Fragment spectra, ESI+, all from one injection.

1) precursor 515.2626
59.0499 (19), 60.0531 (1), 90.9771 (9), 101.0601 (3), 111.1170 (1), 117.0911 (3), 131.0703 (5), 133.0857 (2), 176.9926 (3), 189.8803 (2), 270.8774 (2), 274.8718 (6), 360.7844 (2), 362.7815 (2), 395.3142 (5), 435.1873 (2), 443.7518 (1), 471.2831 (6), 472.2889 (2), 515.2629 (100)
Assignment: Low-mass fragments fit 131.0703 C6H11O3+, 117.0911 C6H13O2+, 111.1170 C8H15+, 101.0601 C5H9O2+. No confident formula. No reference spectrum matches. RT 2782 s.

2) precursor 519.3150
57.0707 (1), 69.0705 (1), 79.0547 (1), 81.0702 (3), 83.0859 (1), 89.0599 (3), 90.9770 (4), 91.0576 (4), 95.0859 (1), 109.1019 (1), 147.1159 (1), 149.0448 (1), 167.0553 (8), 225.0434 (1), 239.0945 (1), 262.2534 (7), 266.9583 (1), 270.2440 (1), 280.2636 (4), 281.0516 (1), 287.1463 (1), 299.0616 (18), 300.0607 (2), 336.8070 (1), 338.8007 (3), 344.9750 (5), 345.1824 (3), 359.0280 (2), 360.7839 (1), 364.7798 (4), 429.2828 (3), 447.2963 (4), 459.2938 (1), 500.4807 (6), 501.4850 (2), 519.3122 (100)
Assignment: Likely siloxane background ion. Estimated probability 0.95. RT 2793 s.

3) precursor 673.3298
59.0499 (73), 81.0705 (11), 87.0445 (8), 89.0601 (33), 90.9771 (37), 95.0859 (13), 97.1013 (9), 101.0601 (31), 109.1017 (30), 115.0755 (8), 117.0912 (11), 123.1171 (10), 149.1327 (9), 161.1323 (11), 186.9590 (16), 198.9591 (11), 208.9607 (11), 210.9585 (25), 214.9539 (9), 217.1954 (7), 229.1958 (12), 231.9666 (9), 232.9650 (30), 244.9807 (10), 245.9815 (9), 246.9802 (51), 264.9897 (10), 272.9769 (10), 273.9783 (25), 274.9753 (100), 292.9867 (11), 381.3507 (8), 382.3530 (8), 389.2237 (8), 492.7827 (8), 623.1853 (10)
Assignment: Low-mass fragments fit 149.1327 C11H17+, 123.1171 C9H15+, 117.0912 C6H13O2+, 115.0755 C6H11O2+, 109.1017 C8H13+, 101.0601 C5H9O2+, 97.1013 C7H13+, 95.0859 C7H11+, 89.0601 C4H9O2+, 87.0445 C4H7O2+, 81.0705 C6H9+. Commonly read as 89.0601 (polyethylene glycol unit), though other structures fit. No confident formula. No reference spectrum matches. RT 2808 s.

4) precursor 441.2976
57.0344 (10, C3H5O+), 57.0706 (6, C4H9+), 59.0499 (100, C3H7O+), 71.0861 (6, C5H11+), 79.0546 (3), 81.0705 (15, C6H9+), 83.0862 (2), 85.1017 (3), 87.0446 (5, C4H7O2+), 89.0602 (12), 90.9771 (32), 95.0859 (3), 98.9847 (18), 101.0601 (14, C5H9O2+), 115.0752 (9, C6H11O2+), 117.0913 (33, C6H13O2+), 133.0860 (2), 139.0154 (36), 158.9637 (2), 171.0043 (2), 175.1330 (5, C9H19O3+), 178.9451 (2), 200.8677 (2), 218.8805 (10), 220.8783 (2), 256.9136 (3), 258.9111 (17), 260.9099 (3), 314.8342 (2), 315.1560 (12), 336.8026 (2), 409.2607 (5), 441.2975 (64, C26H42NaO4+ (precursor))
Assignment: [M+Na]+ of C26H42O4; a weak lead is Diisononyl phthalate, CC(C)CCCCCCOC(=O)c1ccccc1C(=O)OCCCCCCC(C)C or something close to it. Estimated probability 0.55. RT 2809 s.
Chance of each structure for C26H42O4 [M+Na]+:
Diisononyl phthalate, CC(C)CCCCCCOC(=O)c1ccccc1C(=O)OCCCCCCC(C)C: 0.55
Dinonyl phthalate, CCCCCCCCCOC(=O)c1ccccc1C(=O)OCCCCCCCCC: 0.08
Bis(3,5,5-trimethylhexyl) phthalate, CC(CCOC(=O)c1ccccc1C(=O)OCCC(C)CC(C)(C)C)CC(C)(C)C: 0.07
other: 0.30

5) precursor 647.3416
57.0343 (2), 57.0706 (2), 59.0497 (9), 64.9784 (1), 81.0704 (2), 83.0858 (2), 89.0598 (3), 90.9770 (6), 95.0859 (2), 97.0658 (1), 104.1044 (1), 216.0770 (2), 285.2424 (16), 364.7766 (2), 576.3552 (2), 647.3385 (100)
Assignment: Low-mass fragments fit 95.0859 C7H11+, 89.0598 C4H9O2+, 83.0858 C6H11+, 81.0704 C6H9+, 59.0497 C3H7O+. Commonly read as 89.0598 (polyethylene glycol unit), though other structures fit. No confident formula. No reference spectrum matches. RT 2819 s.

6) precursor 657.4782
57.0343 (5, C3H5O+), 59.0499 (100, C3H7O+), 69.0707 (3), 87.0442 (3), 89.0605 (5, C4H9O2+), 90.9772 (6), 101.0600 (17, C5H9O2+), 115.0757 (5, C6H11O2+), 117.0913 (20, C6H13O2+), 210.2180 (3), 262.2517 (4), 268.2639 (18), 292.8822 (3), 366.7772 (3), 469.2790 (3), 544.6323 (3), 574.0632 (3)
Assignment: Likely PPG (11), CC(O)COC(C)COC(C)COC(C)COC(C)COC(C)COC(C)COC(C)COC(C)COC(C)COC(C)CO (C33H68O12, [M+H]+). Likely class: Organooxygen compounds. Estimated probability 0.90. RT 2844 s.
Chance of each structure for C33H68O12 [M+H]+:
PPG (11), CC(O)COC(C)COC(C)COC(C)COC(C)COC(C)COC(C)COC(C)COC(C)COC(C)COC(C)CO: 0.90
other: 0.10

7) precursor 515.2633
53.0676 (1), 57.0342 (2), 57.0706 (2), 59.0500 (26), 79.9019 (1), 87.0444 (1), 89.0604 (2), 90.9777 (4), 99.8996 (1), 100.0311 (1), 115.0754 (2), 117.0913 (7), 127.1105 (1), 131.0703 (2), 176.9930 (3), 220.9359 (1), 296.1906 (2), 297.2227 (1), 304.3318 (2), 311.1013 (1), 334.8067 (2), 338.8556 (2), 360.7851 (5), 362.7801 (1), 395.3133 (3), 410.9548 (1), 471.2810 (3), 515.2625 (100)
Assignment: Low-mass fragments fit 131.0703 C6H11O3+, 117.0913 C6H13O2+, 115.0754 C6H11O2+, 89.0604 C4H9O2+, 87.0444 C4H7O2+. No confident formula. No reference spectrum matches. RT 2862 s.

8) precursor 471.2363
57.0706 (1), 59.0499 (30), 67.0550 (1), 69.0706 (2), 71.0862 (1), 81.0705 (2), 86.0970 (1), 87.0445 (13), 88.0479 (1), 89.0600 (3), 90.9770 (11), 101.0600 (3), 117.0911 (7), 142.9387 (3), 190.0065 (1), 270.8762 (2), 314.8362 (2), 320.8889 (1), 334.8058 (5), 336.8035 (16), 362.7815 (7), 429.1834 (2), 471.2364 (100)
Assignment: Low-mass fragments fit 117.0911 C6H13O2+, 101.0600 C5H9O2+, 89.0600 C4H9O2+, 87.0445 C4H7O2+, 81.0705 C6H9+, 69.0706 C5H9+. No confident formula. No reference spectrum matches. RT 2906 s.

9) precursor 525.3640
57.0707 (3), 59.0499 (17, C3H7O+), 69.0703 (2), 80.9485 (2), 85.1018 (3), 89.0603 (10, C4H9O2+), 90.9771 (12), 101.0601 (100, C5H9O2+), 115.0756 (2), 133.0854 (4), 192.9371 (2), 274.8718 (2), 336.8020 (3), 338.8014 (11), 340.7984 (10), 347.1745 (3), 362.7816 (4), 364.7818 (7), 366.7778 (7), 368.7776 (2), 444.3284 (3)
Assignment: Tentative composition C26H53O10+. Estimated probability 0.60. RT 2906 s.
Chance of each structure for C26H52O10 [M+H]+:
CC(=O)OC(C)COC(C)COC(C)COC(C)COC(C)COC(C)COC(C)COC(C)CO (in silico): 0.06
CC(=O)OCCCOCCCOCCCOCCCOCCCOCCCOCCCOCCCO: 0.03
CC(=O)OCC(C)OCC(C)OCC(C)OCC(C)OCC(C)OCC(C)OCC(C)OCC(C)O (in silico): 0.03
other: 0.88

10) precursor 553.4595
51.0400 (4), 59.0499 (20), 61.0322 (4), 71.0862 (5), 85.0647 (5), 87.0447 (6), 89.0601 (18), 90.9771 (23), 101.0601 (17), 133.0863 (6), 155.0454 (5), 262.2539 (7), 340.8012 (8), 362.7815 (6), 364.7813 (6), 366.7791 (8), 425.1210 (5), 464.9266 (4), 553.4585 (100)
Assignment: Low-mass fragments fit 155.0454 C6H7N2O3+, 133.0863 C6H13O3+, 101.0601 C5H9O2+, 89.0601 C4H9O2+, 87.0447 C4H7O2+, 85.0647 C5H9O+, 71.0862 C5H11+. Commonly read as 133.0863 (polyethylene glycol unit), 89.0601 (polyethylene glycol unit), though other structures fit. No confident formula. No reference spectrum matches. RT 2909 s.

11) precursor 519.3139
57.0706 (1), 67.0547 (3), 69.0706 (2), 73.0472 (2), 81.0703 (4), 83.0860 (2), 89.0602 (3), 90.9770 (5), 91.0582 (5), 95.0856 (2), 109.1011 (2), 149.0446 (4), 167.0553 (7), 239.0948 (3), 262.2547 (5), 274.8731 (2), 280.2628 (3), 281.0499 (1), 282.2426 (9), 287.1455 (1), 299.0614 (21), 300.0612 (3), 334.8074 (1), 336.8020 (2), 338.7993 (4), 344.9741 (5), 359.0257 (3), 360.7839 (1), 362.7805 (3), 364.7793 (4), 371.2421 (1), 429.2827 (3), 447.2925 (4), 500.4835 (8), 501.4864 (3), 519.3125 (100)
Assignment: Likely siloxane background ion. A better scan would help confirm this. Estimated probability 0.93. RT 2915 s.

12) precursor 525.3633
57.0195 (2), 57.0707 (4), 59.0498 (16, C3H7O+), 65.0206 (2), 71.0862 (4), 89.0602 (12, C4H9O2+), 90.9772 (12), 95.0861 (3), 101.0601 (100, C5H9O2+), 121.0663 (2), 133.0858 (3), 157.1023 (2), 270.2422 (3), 336.8039 (5), 338.8014 (5), 340.7979 (4), 362.7808 (3), 366.7780 (5), 368.7761 (4)
Assignment: Ion C26H53O10+, likely [M+H]+ of C26H52O10; structure open. Estimated probability 0.89. RT 2931 s.
Chance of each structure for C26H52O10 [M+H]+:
CC(=O)OCC(C)OCC(C)OCC(C)OCC(C)OCC(C)OCC(C)OCC(C)OCC(C)O (in silico): 0.07
CC(=O)OC(C)COC(C)COC(C)COC(C)COC(C)COC(C)COC(C)COC(C)CO (in silico): 0.05
CC(=O)OCCCOCCCOCCCOCCCOCCCOCCCOCCCOCCCO: 0.04
other: 0.84

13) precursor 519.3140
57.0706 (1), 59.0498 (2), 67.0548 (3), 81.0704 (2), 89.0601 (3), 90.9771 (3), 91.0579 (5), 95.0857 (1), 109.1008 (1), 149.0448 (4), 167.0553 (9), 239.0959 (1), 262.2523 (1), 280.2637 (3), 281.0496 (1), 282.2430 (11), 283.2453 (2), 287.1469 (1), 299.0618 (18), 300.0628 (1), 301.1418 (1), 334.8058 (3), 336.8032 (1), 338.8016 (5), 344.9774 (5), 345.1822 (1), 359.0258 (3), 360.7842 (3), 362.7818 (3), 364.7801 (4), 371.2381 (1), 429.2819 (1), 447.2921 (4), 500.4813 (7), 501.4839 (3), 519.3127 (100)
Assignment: Likely siloxane background ion. A better scan would help confirm this. Estimated probability 0.93. RT 2945 s.

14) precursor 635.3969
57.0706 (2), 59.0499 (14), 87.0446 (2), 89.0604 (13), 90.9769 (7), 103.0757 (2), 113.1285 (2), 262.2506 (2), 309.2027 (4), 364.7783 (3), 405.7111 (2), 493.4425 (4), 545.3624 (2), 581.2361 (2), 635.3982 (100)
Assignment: Low-mass fragments fit 103.0757 C5H11O2+, 89.0604 C4H9O2+, 87.0446 C4H7O2+. Commonly read as 89.0604 (polyethylene glycol unit), though other structures fit. No confident formula. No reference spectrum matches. RT 2952 s.

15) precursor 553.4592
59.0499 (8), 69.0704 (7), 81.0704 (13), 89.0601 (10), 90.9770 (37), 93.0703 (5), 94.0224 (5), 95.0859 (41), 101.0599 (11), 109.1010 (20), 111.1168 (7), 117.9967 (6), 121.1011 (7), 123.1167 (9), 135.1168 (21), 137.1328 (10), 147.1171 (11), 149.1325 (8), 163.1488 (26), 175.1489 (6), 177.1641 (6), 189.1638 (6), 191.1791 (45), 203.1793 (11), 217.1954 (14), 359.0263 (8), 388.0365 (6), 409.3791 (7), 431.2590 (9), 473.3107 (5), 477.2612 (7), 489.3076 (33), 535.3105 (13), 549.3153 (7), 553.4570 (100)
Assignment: Low-mass fragments fit 163.1488 C12H19+, 149.1325 C11H17+, 147.1171 C11H15+, 137.1328 C10H17+, 135.1168 C10H15+, 111.1168 C8H15+, 101.0599 C5H9O2+, 95.0859 C7H11+, 93.0703 C7H9+, 89.0601 C4H9O2+, 81.0704 C6H9+, 69.0704 C5H9+. Commonly read as 89.0601 (polyethylene glycol unit), though other structures fit. No confident formula. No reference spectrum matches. RT 2954 s.

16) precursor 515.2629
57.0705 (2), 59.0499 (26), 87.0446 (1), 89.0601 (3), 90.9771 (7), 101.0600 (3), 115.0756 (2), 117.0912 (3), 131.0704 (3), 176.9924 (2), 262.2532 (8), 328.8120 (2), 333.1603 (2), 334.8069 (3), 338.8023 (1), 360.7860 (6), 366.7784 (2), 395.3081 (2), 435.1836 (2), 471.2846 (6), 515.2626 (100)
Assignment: Low-mass fragments fit 131.0704 C6H11O3+, 117.0912 C6H13O2+, 115.0756 C6H11O2+, 101.0600 C5H9O2+, 89.0601 C4H9O2+, 87.0446 C4H7O2+, 57.0705 C4H9+. No confident formula. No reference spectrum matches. RT 2973 s.

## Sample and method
Source: Bathymodiolus brooksi
Mass spectrometer: Q Exactive
Preparation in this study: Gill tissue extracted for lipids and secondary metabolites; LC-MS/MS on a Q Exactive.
Material: gill tissue
Dataset: Bathymodiolus comp
Accession: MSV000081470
